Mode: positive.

dict(title="S1", pepmass=411.1921, charge="1+", ms2=[(177.055, 100, "C10H9O3+"), (147.045, 37, "C9H7O2+"), (235.144, 24, "C13H19N2O2+"), (145.029, 23, "C9H5O2+"), (265.155, 21, "C14H21N2O3+"), (178.058, 11), (86.097, 9, "C5H12N+"), (81.070, 8, "C6H9+"), (72.081, 7, "C4H10N+"), (95.086, 6, "C7H11+"), (67.055, 6, "C5H7+"), (279.232, 6), (237.076, 6, "C12H13O5+"), (93.070, 5, "C7H9+"), (218.118, 5, "C13H16NO2+"), (131.086, 5, "C10H11+"), (120.081, 5, "C8H10N+"), (119.086, 5, "C9H11+"), (70.066, 5, "C4H8N+"), (107.086, 4, "C8H11+"), (277.216, 4), (105.070, 4, "C8H9+")])
Result: [M+H]+ of C23H26N2O5; best candidate, uncertain: COc1cc(C=CC(=O)NCCCCNC(=O)C=Cc2ccc(O)cc2)ccc1O. Class: Cinnamic acids and derivatives. (p = 0.69). Eluted at 187 s.
Ranked candidates for C23H26N2O5 [M+H]+: COc1cc(C=CC(=O)NCCCCNC(=O)C=Cc2ccc(O)cc2)ccc1O, p=0.69 | Coumaroyl feruloylputrescine, COc1cc(C=CC(=O)N(CCCCN)C(=O)C=Cc2ccc(O)cc2)ccc1O, p=0.04 | none of these, p=0.27

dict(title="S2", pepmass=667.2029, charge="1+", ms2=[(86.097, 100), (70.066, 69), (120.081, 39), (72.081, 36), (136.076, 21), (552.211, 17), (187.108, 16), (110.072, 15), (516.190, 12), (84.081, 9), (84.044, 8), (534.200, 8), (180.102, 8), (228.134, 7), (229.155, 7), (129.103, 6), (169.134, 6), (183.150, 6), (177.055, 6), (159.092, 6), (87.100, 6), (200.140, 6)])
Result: Low-mass fragments fit 169.134 C9H17N2O+, 159.092 C10H11N2+, 136.076 C8H10NO+, 129.103 C6H13N2O+, 120.081 C8H10N+, 110.072 C5H8N3+, 86.097 C5H12N+, 84.081 C5H10N+, 84.044 C4H6NO+, 72.081 C4H10N+, 70.066 C4H8N+. Often a marker: 136.076 (tyrosine immonium), 120.081 (phenylalanine immonium), 86.097 (leucine or isoleucine immonium); isomers are possible. Eluted at 187 s.

dict(title="S3", pepmass=596.2560, charge="1+", ms2=[(462.268, 100), (126.022, 91, "C2H8NO3S+"), (337.253, 73, "C24H33O+"), (319.242, 39, "C24H31+"), (209.133, 34, "C16H17+"), (463.271, 31), (227.143, 29, "C16H19O+"), (208.064, 25, "C7H14NO4S+"), (338.256, 23), (86.097, 20, "C5H12N+"), (345.176, 19, "C13H29O10+"), (213.164, 17, "C16H21+"), (199.149, 17, "C15H19+"), (346.179, 15), (159.117, 15, "C12H15+"), (227.180, 13, "C17H23+"), (344.171, 12), (107.086, 11, "C8H11+"), (320.246, 11), (145.102, 9, "C11H13+"), (225.164, 9, "C17H21+"), (185.133, 9, "C14H17+")])
Result: Composition C26H46NO10S2+; not identified further. Class: Steroids and steroid derivatives. (p = 0.96). Eluted at 190 s.

dict(title="S4", pepmass=349.2010, charge="1+", ms2=[(95.086, 100, "C7H11+"), (126.022, 85), (81.070, 83, "C6H9+"), (107.086, 76, "C8H11+"), (137.046, 73), (109.101, 72, "C8H13+"), (161.060, 71, "C10H9O2+"), (93.070, 63, "C7H9+"), (121.102, 49), (331.191, 49, "C20H27O4+ loss of H2O"), (133.102, 47, "C10H13+"), (349.202, 46, "C20H29O5+ precursor"), (119.086, 45, "C9H11+"), (105.070, 44, "C8H9+"), (285.185, 44, "C19H25O2+ loss of CH2O2 + H2O"), (67.055, 44, "C5H7+"), (147.117, 43, "C11H15+"), (289.144, 41, "C17H21O4+ loss of C3H8O"), (145.102, 39, "C11H13+"), (109.065, 38, "C7H9O+"), (131.086, 38, "C10H11+"), (69.070, 38, "C5H9+")])
Result: C20H29O5+; most likely C20H28O5 as [M+H]+. No structure assigned. A better scan would help confirm this. (p = 0.78). Eluted at 189 s.

dict(title="S5", pepmass=618.2388, charge="1+", ms2=[(148.004, 100, "C2H7NNaO3S+"), (86.097, 33, "C5H12N+"), (395.256, 26), (520.273, 17, "C26H43NNaO6S+ loss of H2O4S"), (419.221, 16), (70.066, 15, "C4H8N+"), (502.261, 14, "C25H42O8S+•"), (484.250, 12, "C25H40O7S+•"), (120.081, 10, "C8H10N+"), (72.081, 8, "C4H10N+"), (396.260, 8), (521.276, 6), (485.253, 5), (229.155, 5), (503.265, 4), (538.283, 4, "C26H45NNaO7S+ loss of SO3"), (337.253, 4, "C24H33O+"), (359.235, 4), (404.197, 4), (136.076, 3), (377.245, 3), (110.072, 3)])
Result: Tentatively 3-Sulfocholyltaurine, CC(CCC(=O)NCCS(=O)(=O)O)C1CCC2C3C(O)CC4CC(OS(=O)(=O)O)CCC4(C)C3CC(O)C12C or a related isomer (C26H45NO10S2, [M+Na]+). Class: Steroids and steroid derivatives. (p = 0.51). Eluted at 184 s.
Ranked candidates for C26H45NO10S2 [M+Na]+: 3-Sulfocholyltaurine, CC(CCC(=O)NCCS(=O)(=O)O)C1CCC2C3C(O)CC4CC(OS(=O)(=O)O)CCC4(C)C3CC(O)C12C, p=0.13 | CC(CCC(=O)NCCS(=O)(=O)O)C1CCC2C3C(OS(=O)(=O)O)CC4CC(O)CCC4(C)C3CC(O)C12C, p=0.09 | CC(CCC(=O)NCCS(=O)(=O)O)C1CCC2C3C(OS(=O)(=O)O)C(O)C4CC(O)CCC4(C)C3CCC12C, p=0.07 | none of these, p=0.71

dict(title="S6", pepmass=362.2538, charge="1+", ms2=[(291.196, 100, "C18H27O3+ loss of H9NO3"), (175.112, 93, "C12H15O+"), (81.070, 71, "C6H9+"), (309.206, 53, "C18H29O4+ loss of 2 H2O + NH3"), (273.185, 51, "C18H25O2+ loss of H11NO4"), (345.206, 49), (121.102, 49), (107.086, 44, "C8H11+"), (95.086, 44, "C7H11+"), (93.070, 43, "C7H9+"), (147.117, 42, "C11H15+"), (69.070, 35, "C5H9+"), (97.065, 34, "C6H9O+"), (109.065, 34, "C7H9O+"), (119.086, 33, "C9H11+"), (135.117, 33, "C10H15+"), (125.096, 32, "C8H13O+"), (105.070, 31, "C8H9+"), (109.101, 30, "C8H13+"), (193.123, 30, "C12H17O2+"), (137.097, 29, "C9H13O+"), (67.055, 28, "C5H7+")])
Result: Tentatively delta14-9-PhytoF, CCC(O)C=CC(O)C1CC(O)C(CCCCCCCC(=O)O)O1 or a related isomer (C18H32O6, [M+NH4]+). (p = 0.58). Eluted at 182 s.
Ranked candidates for C18H32O6 [M+NH4]+: delta14-10-PhytoF, CCC(O)C=CC1OC(C(O)CCCCCCCC(=O)O)CC1O, p=0.13 | delta14-9-PhytoF, CCC(O)C=CC(O)C1CC(O)C(CCCCCCCC(=O)O)O1, p=0.09 | delta10-13-PhytoF, CCC1OC(C(O)C=CC(O)CCCCCCCC(=O)O)CC1O, p=0.04 | FA 18:2+4O, CCC(O)C1CC(O)C(C=CC(O)CCCCCCCC(=O)O)O1, p=0.04 | none of these, p=0.70

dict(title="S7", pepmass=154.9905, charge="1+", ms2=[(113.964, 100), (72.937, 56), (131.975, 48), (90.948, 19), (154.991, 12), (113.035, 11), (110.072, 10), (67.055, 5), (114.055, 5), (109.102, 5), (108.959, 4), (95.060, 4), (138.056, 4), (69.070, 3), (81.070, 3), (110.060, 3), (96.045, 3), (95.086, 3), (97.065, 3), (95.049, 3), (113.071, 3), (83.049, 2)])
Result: Likely inorganic or metal-containing ion. (p = 0.80). Eluted at 183 s.

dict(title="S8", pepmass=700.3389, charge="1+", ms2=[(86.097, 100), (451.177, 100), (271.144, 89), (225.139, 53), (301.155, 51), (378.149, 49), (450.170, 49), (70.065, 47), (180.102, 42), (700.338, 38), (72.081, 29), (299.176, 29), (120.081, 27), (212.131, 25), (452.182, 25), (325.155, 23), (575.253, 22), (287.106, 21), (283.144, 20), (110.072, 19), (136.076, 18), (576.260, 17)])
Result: Low-mass fragments fit 136.076 C8H10NO+, 120.081 C8H10N+, 110.072 C5H8N3+, 86.097 C5H12N+, 72.081 C4H10N+, 70.065 C4H8N+. Often a marker: 136.076 (tyrosine immonium), 120.081 (phenylalanine immonium), 110.072 (histidine immonium); isomers are possible. Eluted at 187 s.

dict(title="S9", pepmass=507.2753, charge="1+", ms2=[(507.276, 100, "C23H43N2O8S+ precursor"), (126.022, 94, "C2H8NO3S+"), (85.029, 75, "C4H5O2+"), (382.259, 61, "C21H36NO5+"), (221.154, 53, "C14H21O2+"), (60.081, 42, "C3H10N+"), (144.102, 34, "C7H14NO2+"), (203.144, 30, "C14H19O+"), (119.086, 29, "C9H11+"), (185.133, 29, "C14H17+"), (175.149, 28, "C13H19+"), (86.097, 23, "C5H12N+"), (137.097, 21, "C9H13O+"), (93.070, 19, "C7H9+"), (123.081, 15, "C8H11O+"), (206.082, 15, "C11H12NO3+"), (383.263, 14), (95.086, 13, "C7H11+"), (121.102, 13), (381.275, 12, "C21H37N2O4+"), (81.070, 12, "C6H9+"), (107.086, 11, "C8H11+")])
Result: C23H43N2O8S+; most likely C23H42N2O8S as [M+H]+. No structure assigned. (p = 0.78). Eluted at 184 s.
Ranked candidates for C23H42N2O8S [M+H]+: C[N+](C)(C)CC(CC(=O)[O-])OC(=O)CCCCCCCC=CCCCC(=O)NCCS(=O)(=O)O (in silico), p=0.11 | none of these, p=0.89

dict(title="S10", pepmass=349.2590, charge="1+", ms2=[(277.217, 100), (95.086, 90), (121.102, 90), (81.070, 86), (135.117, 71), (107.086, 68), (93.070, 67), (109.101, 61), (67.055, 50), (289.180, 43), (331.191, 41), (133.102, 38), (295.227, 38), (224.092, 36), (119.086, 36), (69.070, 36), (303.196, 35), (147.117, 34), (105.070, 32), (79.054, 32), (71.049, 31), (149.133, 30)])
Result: Neutral losses: 3 H2O to 295.227. Low-mass fragments fit 149.133 C11H17+, 147.117 C11H15+, 135.117 C10H15+, 133.102 C10H13+, 119.086 C9H11+, 109.101 C8H13+, 107.086 C8H11+, 105.070 C8H9+, 95.086 C7H11+, 93.070 C7H9+, 81.070 C6H9+, 79.054 C6H7+, 71.049 C4H7O+, 69.070 C5H9+, 67.055 C5H7+. Eluted at 178 s.

dict(title="S11", pepmass=388.2329, charge="1+", ms2=[(167.107, 100, "C10H15O2+"), (307.191, 61, "C18H27O4+ loss of CH7NO3"), (335.186, 45, "C19H27O5+ loss of 2 H2O + NH3"), (107.086, 30, "C8H11+"), (289.180, 22, "C18H25O3+ loss of CH9NO4"), (308.194, 12), (168.110, 12), (291.196, 11, "C18H27O3+ loss of CH7NO4"), (353.196, 11, "C19H29O6+ loss of H2O + NH3"), (86.097, 11), (95.086, 11, "C7H11+"), (121.102, 10), (261.185, 10, "C17H25O2+"), (141.092, 10, "C8H13O2+"), (149.097, 10, "C10H13O+"), (336.189, 10), (81.070, 10, "C6H9+"), (93.070, 8, "C7H9+"), (109.102, 8, "C8H13+"), (149.060, 7, "C9H9O2+"), (104.071, 7), (147.117, 7, "C11H15+")])
Result: C19H34NO7+; most likely C19H30O7 as [M+NH4]+. No structure assigned. (p = 0.76). Eluted at 190 s.

dict(title="S12", pepmass=613.2828, charge="1+", ms2=[(462.268, 100), (337.253, 53), (126.022, 50, "C2H8NO3S+"), (463.271, 33), (480.278, 29), (319.242, 26), (227.143, 19, "C16H19O+"), (209.133, 18), (208.064, 16, "C7H14NO4S+"), (498.289, 14), (338.256, 14), (199.149, 10, "C15H19+"), (481.281, 10), (213.164, 9, "C16H21+"), (159.117, 9, "C12H15+"), (227.180, 8, "C17H23+"), (320.245, 7), (516.301, 6, "C26H46NO7S+ loss of H3NO3S"), (499.292, 5), (241.195, 5, "C18H25+"), (185.133, 5, "C14H17+"), (211.149, 4, "C16H19+")])
Result: Composition C26H49N2O10S2+; not identified further. Class: Steroids and steroid derivatives. (p = 0.99). Eluted at 191 s.

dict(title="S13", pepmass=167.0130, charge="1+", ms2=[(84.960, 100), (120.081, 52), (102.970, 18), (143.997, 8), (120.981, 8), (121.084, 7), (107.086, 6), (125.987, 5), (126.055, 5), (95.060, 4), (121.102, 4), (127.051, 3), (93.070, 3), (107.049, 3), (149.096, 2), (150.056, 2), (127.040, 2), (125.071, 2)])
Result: Probably not a sample metabolite as such: calcium adduct ion, CaC5H7N2O2+. A better scan would help confirm this. (p = 0.84). Eluted at 188 s.

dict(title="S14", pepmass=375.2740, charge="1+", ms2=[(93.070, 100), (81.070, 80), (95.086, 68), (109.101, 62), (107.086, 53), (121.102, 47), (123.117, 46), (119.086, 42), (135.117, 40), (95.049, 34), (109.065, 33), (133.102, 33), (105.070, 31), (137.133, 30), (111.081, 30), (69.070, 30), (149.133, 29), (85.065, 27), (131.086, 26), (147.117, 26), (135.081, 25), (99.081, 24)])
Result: Low-mass fragments fit 149.133 C11H17+, 147.117 C11H15+, 137.133 C10H17+, 135.117 C10H15+, 135.081 C9H11O+, 133.102 C10H13+, 131.086 C10H11+, 123.117 C9H15+, 119.086 C9H11+, 111.081 C7H11O+, 109.101 C8H13+, 109.065 C7H9O+, 107.086 C8H11+, 105.070 C8H9+, 99.081 C6H11O+, 95.086 C7H11+, 95.049 C6H7O+, 93.070 C7H9+, 85.065 C5H9O+, 81.070 C6H9+, 69.070 C5H9+. Eluted at 188 s.

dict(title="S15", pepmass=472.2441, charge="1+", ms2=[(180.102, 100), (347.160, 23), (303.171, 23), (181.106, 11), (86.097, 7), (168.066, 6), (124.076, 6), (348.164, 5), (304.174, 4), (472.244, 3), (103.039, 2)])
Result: Low-mass fragments fit 168.066 C8H10NO3+, 124.076 C7H10NO+, 86.097 C5H12N+. Ranked ion formulas (unconfirmed): C25H34N3O6+ (90% of fragment height). Eluted at 189 s.

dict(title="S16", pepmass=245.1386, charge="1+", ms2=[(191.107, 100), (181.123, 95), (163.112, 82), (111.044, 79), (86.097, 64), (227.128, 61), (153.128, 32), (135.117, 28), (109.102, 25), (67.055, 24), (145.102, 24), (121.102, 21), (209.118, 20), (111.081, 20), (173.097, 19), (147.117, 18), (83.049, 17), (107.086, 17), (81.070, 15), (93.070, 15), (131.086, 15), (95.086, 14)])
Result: Neutral losses: H2O to 227.128, 2 H2O to 209.118, 3 H2O to 191.107, CH2O2 + H2O to 181.123. Low-mass fragments fit 153.128 C10H17O+, 135.117 C10H15+, 111.081 C7H11O+, 111.044 C6H7O2+, 109.102 C8H13+, 107.086 C8H11+, 95.086 C7H11+, 93.070 C7H9+, 86.097 C5H12N+, 83.049 C5H7O+, 81.070 C6H9+, 67.055 C5H7+. Often a marker: 86.097 (leucine or isoleucine immonium); isomers are possible. Eluted at 179 s.

dict(title="S17", pepmass=335.2219, charge="1+", ms2=[(210.113, 100), (107.086, 35, "C8H11+"), (109.101, 31, "C8H13+"), (95.086, 28, "C7H11+"), (121.102, 27), (259.206, 26, "C18H27O+ loss of C2H4O3"), (81.070, 26, "C6H9+"), (167.107, 24, "C10H15O2+"), (305.211, 24, "C19H29O3+ loss of CH2O"), (123.117, 21, "C9H15+"), (133.102, 18, "C10H13+"), (124.076, 16), (145.102, 16, "C11H13+"), (119.086, 16, "C9H11+"), (147.117, 16, "C11H15+"), (93.070, 16, "C7H9+"), (153.091, 16, "C9H13O2+"), (317.212, 15, "C20H29O3+ loss of H2O"), (149.096, 14, "C10H13O+"), (105.070, 14, "C8H9+"), (237.185, 14, "C15H25O2+ loss of C5H6O2"), (159.117, 14, "C12H15+")])
Result: C20H31O4+; most likely C20H30O4 as [M+H]+. No structure assigned. (p = 0.87). Eluted at 190 s.

dict(title="S18", pepmass=623.3468, charge="1+", ms2=[(466.234, 100, "C26H32N3O5+"), (86.097, 71, "C5H12N+"), (467.239, 47), (343.166, 27, "C19H23N2O4+"), (70.066, 26, "C4H8N+"), (72.081, 26, "C4H10N+"), (120.081, 25, "C8H10N+"), (166.087, 25, "C9H12NO2+"), (591.318, 24, "C33H43N4O6+ loss of CH4O"), (344.173, 20, "C19H24N2O4+•"), (468.247, 19), (136.076, 14, "C8H10NO+"), (299.140, 14, "C17H19N2O3+"), (301.155, 14, "C17H21N2O3+"), (180.102, 13, "C10H14NO2+"), (312.143, 12, "C13H20N4O5+•"), (311.140, 12, "C18H19N2O3+"), (164.071, 11, "C9H10NO2+"), (140.071, 11, "C7H10NO2+"), (340.138, 10, "C14H20N4O6+•"), (394.212, 9, "C23H28N3O3+"), (148.076, 9, "C9H10NO+")])
Result: C34H47N4O7+; most likely C34H46N4O7 as [M+H]+. No structure assigned. (p = 0.73). Eluted at 188 s.

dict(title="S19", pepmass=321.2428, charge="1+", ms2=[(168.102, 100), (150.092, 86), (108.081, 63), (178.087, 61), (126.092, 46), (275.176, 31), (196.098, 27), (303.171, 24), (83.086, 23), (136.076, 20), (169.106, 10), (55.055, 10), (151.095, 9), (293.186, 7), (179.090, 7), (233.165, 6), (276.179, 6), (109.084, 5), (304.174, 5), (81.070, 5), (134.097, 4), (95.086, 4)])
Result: Best ion formula, uncertain: C20H33O3+. A better scan would help confirm this. Some main peaks are unassigned, so the spectrum may be mixed. Eluted at 183 s.

dict(title="S20", pepmass=83.0606, charge="1+", ms2=[(56.050, 100, "C3H6N+ loss of HCN"), (83.061, 48, "C4H7N2+ precursor"), (74.097, 38), (59.050, 33), (55.055, 15), (75.044, 9), (72.045, 8), (71.952, 7), (74.060, 6), (61.029, 5), (65.905, 5), (50.069, 5), (76.040, 5)])
Result: [M+H]+ of C4H6N2; best candidate, uncertain: Fomepizole, Cc1cn[nH]c1. Class: Azoles. (p = 0.61). Eluted at 179 s.
Ranked candidates for C4H6N2 [M+H]+: Fomepizole, Cc1cn[nH]c1, p=0.61 | 4-methylimidazole, Cc1cnc[nH]1, p=0.06 | none of these, p=0.33

dict(title="S21", pepmass=594.2397, charge="1+", ms2=[(126.022, 100, "C2H8NO3S+"), (335.237, 63, "C24H31O+"), (478.263, 46), (462.268, 43), (208.064, 39, "C7H14NO4S+"), (86.097, 38, "C5H12N+"), (337.253, 30, "C24H33O+"), (460.252, 28), (227.143, 21, "C16H19O+"), (70.065, 17, "C4H8N+"), (319.242, 17, "C24H31+"), (209.133, 17, "C16H17+"), (336.241, 17), (199.149, 15, "C15H19+"), (317.227, 15, "C24H29+"), (479.266, 15), (353.248, 13, "C24H33O2+"), (235.148, 11, "C18H19+"), (72.081, 11, "C4H10N+"), (159.117, 11, "C12H15+"), (120.081, 10, "C8H10N+"), (136.076, 10, "C8H10NO+")])
Result: C26H44NO10S2+; most likely C26H43NO10S2 as [M+H]+. No structure assigned. Class: Steroids and steroid derivatives. (p = 0.72). Eluted at 179 s.

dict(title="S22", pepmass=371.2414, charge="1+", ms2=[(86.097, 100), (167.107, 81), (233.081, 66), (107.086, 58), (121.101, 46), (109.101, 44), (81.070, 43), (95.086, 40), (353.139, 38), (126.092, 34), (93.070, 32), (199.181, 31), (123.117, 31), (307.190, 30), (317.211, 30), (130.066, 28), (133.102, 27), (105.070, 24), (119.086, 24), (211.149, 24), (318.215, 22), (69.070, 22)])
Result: Low-mass fragments fit 133.102 C10H13+, 130.066 C9H8N+, 126.092 C7H12NO+, 123.117 C9H15+, 119.086 C9H11+, 109.101 C8H13+, 107.086 C8H11+, 105.070 C8H9+, 95.086 C7H11+, 93.070 C7H9+, 86.097 C5H12N+, 81.070 C6H9+, 69.070 C5H9+. Often a marker: 130.066 (indole methylene), 86.097 (leucine or isoleucine immonium); isomers are possible. Eluted at 189 s.

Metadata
Species: Mus musculus
Mass spectrometer: Q-Exactive
Sample: material: feces
Study: assorted dataset
MassIVE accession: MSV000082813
